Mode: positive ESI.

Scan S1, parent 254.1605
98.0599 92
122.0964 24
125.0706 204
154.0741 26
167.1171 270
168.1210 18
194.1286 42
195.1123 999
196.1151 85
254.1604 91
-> Tentatively Verpacamide A, NC(N)=NCCCC1NC(=O)C2CCCN2C1=O or a related isomer (C11H19N5O2, [M+H]+). Class: Carboxylic acids and derivatives. It comes off at 0.4 min.
Chance of each structure for C11H19N5O2 [M+H]+: Verpacamide A, NC(N)=NCCCC1NC(=O)C2CCCN2C1=O, p=68%; something else, p=32%
Fragment ions: 254.1604 precursor; 195.1123 C10H15N2O2+; 194.1286 C10H16N3O+; 167.1171 C9H15N2O+; 125.0706 C6H9N2O+; 98.0599 C5H8NO+

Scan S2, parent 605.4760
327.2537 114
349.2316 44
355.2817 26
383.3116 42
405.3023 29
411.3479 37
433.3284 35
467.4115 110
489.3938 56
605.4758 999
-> The ion is C35H66NaO6+. This scan alone may not settle the call. It comes off at 12.3 min.

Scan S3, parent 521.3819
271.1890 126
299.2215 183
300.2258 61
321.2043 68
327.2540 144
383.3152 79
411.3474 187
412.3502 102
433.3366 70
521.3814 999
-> Ion formula probably C29H54NaO6+. It comes off at 10.8 min.
Fragment ions: 521.3814 precursor; 411.3474 C25H47O4+; 383.3152 C23H43O4+; 327.2540 C19H35O4+; 321.2043 C17H30NaO4+; 299.2215 C17H31O4+; 271.1890 C15H27O4+

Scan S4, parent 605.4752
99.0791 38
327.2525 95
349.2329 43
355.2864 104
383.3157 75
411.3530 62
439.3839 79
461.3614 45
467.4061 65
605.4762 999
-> The ion is C35H66NaO6+. Class: Glycerolipids. It comes off at 12.3 min.
Fragment ions: 605.4762 precursor; 461.3614 C27H50NaO4+; 383.3157 C23H43O4+; 349.2329 C19H34NaO4+; 327.2525 C19H35O4+

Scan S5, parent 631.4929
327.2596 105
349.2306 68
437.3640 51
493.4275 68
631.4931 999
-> The ion is C37H68NaO6+. This scan alone may not settle the call. It comes off at 12.3 min.

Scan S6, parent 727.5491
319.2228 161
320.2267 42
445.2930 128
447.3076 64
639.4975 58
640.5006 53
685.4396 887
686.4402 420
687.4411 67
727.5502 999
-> Ion formula probably C43H76NaO7+. Much of the strong signal is not assigned to this ion. It comes off at 11.8 min.

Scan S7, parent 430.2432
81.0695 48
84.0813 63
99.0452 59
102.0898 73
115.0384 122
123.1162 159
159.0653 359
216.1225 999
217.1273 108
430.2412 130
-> Likely COC(=O)CCC(=O)OCCN1C(C)(C)CC(OC(=O)CCC(=O)OC)CC1(C)C (C21H35NO8, [M+H]+). Class: Carboxylic acids and derivatives. It comes off at 3.9 min.
Chance of each structure for C21H35NO8 [M+H]+: COC(=O)CCC(=O)OCCN1C(C)(C)CC(OC(=O)CCC(=O)OC)CC1(C)C, p=78%; something else, p=22%
Fragment ions: 430.2412 precursor; 216.1225 C10H18NO4+; 159.0653 C7H11O4+ (piece *CCOC(=O)CCC(=O)OC); 123.1162 C9H15+; 115.0384 C5H7O3+ (piece *C(=O)CCC(=O)OC); 84.0813 C5H10N+ tetrahydropyridinium (piperidine type); 81.0695 C6H9+

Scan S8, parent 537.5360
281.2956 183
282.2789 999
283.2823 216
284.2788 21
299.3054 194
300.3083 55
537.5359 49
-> Tentatively N-[2-(hexadecanoylamino)ethyl]hexadecanamide, CCCCCCCCCCCCCCCC(=O)NCCNC(=O)CCCCCCCCCCCCCCC or a related isomer (C34H68N2O2, [M+H]+). Class: Fatty Acyls. It comes off at 11.9 min.
Chance of each structure for C34H68N2O2 [M+H]+: N-[2-(hexadecanoylamino)ethyl]hexadecanamide, CCCCCCCCCCCCCCCC(=O)NCCNC(=O)CCCCCCCCCCCCCCC, p=68%; something else, p=32%
Fragment ions: 537.5359 precursor; 299.3054 C18H39N2O+; 282.2789 C18H36NO+; 281.2956 C18H37N2+

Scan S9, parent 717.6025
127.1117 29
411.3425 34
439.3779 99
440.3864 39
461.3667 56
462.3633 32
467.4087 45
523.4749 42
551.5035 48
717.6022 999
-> Likely formula C45H80O6 ([M+H]+, ion C45H81O6+). Class: Glycerolipids. It comes off at 11.4 min.
Fragment ions: 717.6022 precursor; 551.5035 C35H67O4+; 467.4087 C29H55O4+; 439.3779 C27H51O4+; 127.1117 C8H15O+

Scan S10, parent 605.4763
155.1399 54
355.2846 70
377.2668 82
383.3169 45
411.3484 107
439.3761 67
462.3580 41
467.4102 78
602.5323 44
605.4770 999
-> The ion is C35H66NaO6+. This scan alone may not settle the call. It comes off at 12.2 min.

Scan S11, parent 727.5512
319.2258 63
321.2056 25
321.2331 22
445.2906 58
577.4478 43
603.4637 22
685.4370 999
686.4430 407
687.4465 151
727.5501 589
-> Ion formula probably C43H76NaO7+. This scan alone may not settle the call. Much of the strong signal is not assigned to this ion. It comes off at 11.8 min.

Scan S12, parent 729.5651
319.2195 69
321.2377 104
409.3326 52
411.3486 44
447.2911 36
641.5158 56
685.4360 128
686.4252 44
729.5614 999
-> Ion formula probably C43H78NaO7+. This scan alone may not settle the call. It comes off at 12.3 min.

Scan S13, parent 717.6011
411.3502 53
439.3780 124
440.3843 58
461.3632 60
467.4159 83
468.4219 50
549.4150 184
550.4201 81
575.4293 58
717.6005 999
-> Ion formula probably C45H81O6+. This scan alone may not settle the call. It comes off at 11.3 min.
Fragment ions: 717.6005 precursor; 575.4293 C35H59O6+; 549.4150 C33H57O6+; 461.3632 C29H49O4+; 439.3780 C27H51O4+

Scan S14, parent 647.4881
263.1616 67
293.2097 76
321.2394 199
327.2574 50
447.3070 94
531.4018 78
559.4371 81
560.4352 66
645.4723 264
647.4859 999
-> Ion formula probably C37H68NaO7+. This scan alone may not settle the call. It comes off at 11.1 min.
Fragment ions: 647.4859 precursor; 559.4371 C35H59O5+; 531.4018 C31H56NaO5+; 447.3070 C25H44NaO5+; 321.2394 C18H34NaO3+; 293.2097 C18H29O3+; 263.1616 C14H24NaO3+

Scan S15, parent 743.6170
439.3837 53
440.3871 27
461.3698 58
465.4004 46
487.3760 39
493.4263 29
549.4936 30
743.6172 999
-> The ion is C47H83O6+. This scan alone may not settle the call. It comes off at 11.5 min.

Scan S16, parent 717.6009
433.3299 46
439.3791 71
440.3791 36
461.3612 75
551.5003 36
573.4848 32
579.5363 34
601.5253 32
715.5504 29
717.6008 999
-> Likely formula C43H82O6 ([M+Na]+, ion C43H82NaO6+). Class: Glycerolipids. It comes off at 11.5 min.
Fragment ions: 717.6008 precursor; 579.5363 C37H71O4+; 573.4848 C35H66NaO4+; 461.3612 C27H50NaO4+; 439.3791 C27H51O4+; 433.3299 C25H46NaO4+

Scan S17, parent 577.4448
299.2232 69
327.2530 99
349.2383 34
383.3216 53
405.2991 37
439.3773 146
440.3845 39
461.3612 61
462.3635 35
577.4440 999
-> Ion formula probably C33H62NaO6+. It comes off at 11.7 min.
Fragment ions: 577.4440 precursor; 461.3612 C27H50NaO4+; 439.3773 C27H51O4+; 327.2530 C19H35O4+

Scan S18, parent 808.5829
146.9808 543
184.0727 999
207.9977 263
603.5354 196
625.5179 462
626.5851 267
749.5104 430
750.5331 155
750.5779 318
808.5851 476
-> Ion formula probably C44H84NNaO8P+. Class: Glycerophospholipids. It comes off at 10.0 min.
Fragment ions: 808.5851 precursor; 749.5104 C41H75NaO8P+; 603.5354 C39H71O4+; 207.9977 C3H8NNaO6P+; 146.9808 C2H5NaO4P+

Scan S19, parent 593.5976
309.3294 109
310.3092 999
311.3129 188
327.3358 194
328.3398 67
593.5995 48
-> [M+H]+ of C38H76N2O2; probably CCCCCCCCCCCCCCCCCC(=O)NCCNC(=O)CCCCCCCCCCCCCCCCC or a near isomer. Class: Fatty Acyls. It comes off at 11.9 min.
Chance of each structure for C38H76N2O2 [M+H]+: CCCCCCCCCCCCCCCCCC(=O)NCCNC(=O)CCCCCCCCCCCCCCCCC, p=75%; something else, p=25%
Fragment ions: 593.5995 precursor; 327.3358 C20H43N2O+; 310.3092 C20H40NO+

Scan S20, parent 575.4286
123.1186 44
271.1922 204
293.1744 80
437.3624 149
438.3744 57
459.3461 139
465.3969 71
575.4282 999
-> Ion formula probably C33H60NaO6+. This scan alone may not settle the call. It comes off at 11.2 min.

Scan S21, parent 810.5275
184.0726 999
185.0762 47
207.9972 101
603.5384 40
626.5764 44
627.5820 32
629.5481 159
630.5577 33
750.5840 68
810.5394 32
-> Ion formula probably C44H77NO10P+. Class: Glycerophospholipids. This scan alone may not settle the call. It comes off at 9.2 min.
Fragment ions: 629.5481 C41H73O4+; 184.0726 C5H15NO4P+

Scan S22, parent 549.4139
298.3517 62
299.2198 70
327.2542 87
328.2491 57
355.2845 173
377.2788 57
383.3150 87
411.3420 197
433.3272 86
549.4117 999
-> Ion formula probably C31H58NaO6+. It comes off at 11.1 min.
Fragment ions: 549.4117 precursor; 433.3272 C25H46NaO4+; 411.3420 C23H48NaO4+; 383.3150 C23H43O4+; 355.2845 C21H39O4+

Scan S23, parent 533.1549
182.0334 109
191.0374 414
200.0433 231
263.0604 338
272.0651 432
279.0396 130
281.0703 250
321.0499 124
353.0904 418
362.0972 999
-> Losses from the precursor: C6H12O6 to 353.0904. Ranked ion formulas (unconfirmed): C20H29N4O11S+ (score 0.08, explains 96%). It comes off at 0.4 min.

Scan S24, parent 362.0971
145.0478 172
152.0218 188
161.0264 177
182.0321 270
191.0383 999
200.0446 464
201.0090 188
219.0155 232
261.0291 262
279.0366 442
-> Ion formula probably C14H17N3NaO7+. Another ion of the same compound would help confirm this. It comes off at 0.3 min.
Fragment ions: 200.0446 C10H6N3O2+; 182.0321 C8H5N3NaO+

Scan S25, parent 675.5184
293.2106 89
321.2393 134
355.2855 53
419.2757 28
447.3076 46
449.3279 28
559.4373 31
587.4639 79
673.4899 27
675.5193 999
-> Ion formula probably C39H72NaO7+. It comes off at 11.6 min.
Fragment ions: 675.5193 precursor; 447.3076 C25H44NaO5+; 419.2757 C23H40NaO5+; 321.2393 C18H34NaO3+; 293.2106 C18H29O3+

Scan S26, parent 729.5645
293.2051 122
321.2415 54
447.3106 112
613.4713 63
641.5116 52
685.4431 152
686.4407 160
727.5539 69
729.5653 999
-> Ion formula probably C43H78NaO7+. This scan alone may not settle the call. It comes off at 12.1 min.

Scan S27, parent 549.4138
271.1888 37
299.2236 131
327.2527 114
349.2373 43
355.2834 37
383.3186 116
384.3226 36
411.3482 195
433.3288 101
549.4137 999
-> The ion is C31H58NaO6+. This scan alone may not settle the call. It comes off at 11.2 min.

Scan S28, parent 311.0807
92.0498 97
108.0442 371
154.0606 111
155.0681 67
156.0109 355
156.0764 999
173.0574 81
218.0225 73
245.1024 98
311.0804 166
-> Likely Sulfadimethoxine, COc1cc(NS(=O)(=O)c2ccc(N)cc2)nc(OC)n1 (C12H14N4O4S, [M+H]+). Class: Benzene and substituted derivatives. It comes off at 4.3 min.
Chance of each structure for C12H14N4O4S [M+H]+: Sulfadimethoxine, COc1cc(NS(=O)(=O)c2ccc(N)cc2)nc(OC)n1, p=79%; sulphamoprine, COc1cc(OC)nc(NS(=O)(=O)c2ccc(N)cc2)n1, p=9%; Sulfadoxine, COc1ncnc(NS(=O)(=O)c2ccc(N)cc2)c1OC, p=5%; something else, p=7%
Fragment ions: 311.0804 precursor; 245.1024 C12H13N4O2+; 218.0225 C6H8N3O4S+ (piece *S(=O)(=O)Nc1cc(OC)nc(OC)n1); 156.0764 C6H10N3O2+ (piece *Nc1cc(OC)nc(OC)n1); 156.0109 C6H6NO2S+ (piece *S(=O)(=O)c1ccc(N)cc1); 154.0606 C6H8N3O2+ (piece *Nc1cc(OC)nc(OC)n1); 108.0442 C6H6NO+; 92.0498 C6H6N+ (piece *c1ccc(N)cc1)

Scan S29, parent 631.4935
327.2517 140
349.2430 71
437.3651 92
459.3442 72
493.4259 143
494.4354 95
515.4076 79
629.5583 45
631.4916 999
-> Ion formula probably C37H68NaO6+. It comes off at 12.3 min.
Fragment ions: 631.4916 precursor; 515.4076 C31H56NaO4+; 493.4259 C31H57O4+; 459.3442 C27H48NaO4+; 327.2517 C19H35O4+

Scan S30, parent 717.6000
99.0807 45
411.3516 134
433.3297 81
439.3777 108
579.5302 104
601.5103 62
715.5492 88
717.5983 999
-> The ion is C43H82NaO6+. Class: Glycerolipids. It comes off at 11.8 min.
Fragment ions: 717.5983 precursor; 579.5302 C35H72NaO4+; 439.3777 C27H51O4+; 433.3297 C25H46NaO4+; 99.0807 C6H11O+

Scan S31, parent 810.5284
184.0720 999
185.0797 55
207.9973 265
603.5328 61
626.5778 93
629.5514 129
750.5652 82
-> The ion is C44H77NO10P+. Class: Glycerophospholipids. This scan alone may not settle the call. It comes off at 8.7 min.
Fragment ions: 629.5514 C41H73O4+; 603.5328 C39H71O4+; 185.0797 C9H13O4+; 184.0720 C5H15NO4P+

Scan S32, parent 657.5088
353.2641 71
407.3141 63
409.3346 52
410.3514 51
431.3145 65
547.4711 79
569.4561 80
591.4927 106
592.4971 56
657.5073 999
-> Likely formula C39H70O6 ([M+Na]+, ion C39H70NaO6+). Class: Glycerolipids. It comes off at 12.5 min.
Fragment ions: 657.5073 precursor; 591.4927 C35H68NaO5+; 569.4561 C37H61O4+; 410.3514 C27H47NaO+•; 353.2641 C19H38NaO4+

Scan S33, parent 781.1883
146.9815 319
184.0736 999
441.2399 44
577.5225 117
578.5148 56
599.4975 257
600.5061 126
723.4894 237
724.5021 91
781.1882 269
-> Reads as siloxane background ion. This scan alone may not settle the call. It comes off at 10.5 min.

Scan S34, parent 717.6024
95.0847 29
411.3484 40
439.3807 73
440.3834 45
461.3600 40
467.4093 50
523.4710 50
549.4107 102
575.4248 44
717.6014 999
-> Ion formula probably C45H81O6+. This scan alone may not settle the call. It comes off at 11.3 min.

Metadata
Source given for the study: food metagenome
Mass spectrometer: maXis
Preparation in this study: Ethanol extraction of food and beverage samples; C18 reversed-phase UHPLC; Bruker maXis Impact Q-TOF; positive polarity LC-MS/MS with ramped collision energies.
Run details: method: C18 RP-UHPLC, Bruker maXis Impact Q-TOF, positive mode LC-MS/MS; material: food and beverage; extract: ethanol
Project: Global Foodomics dataset 3500
MassIVE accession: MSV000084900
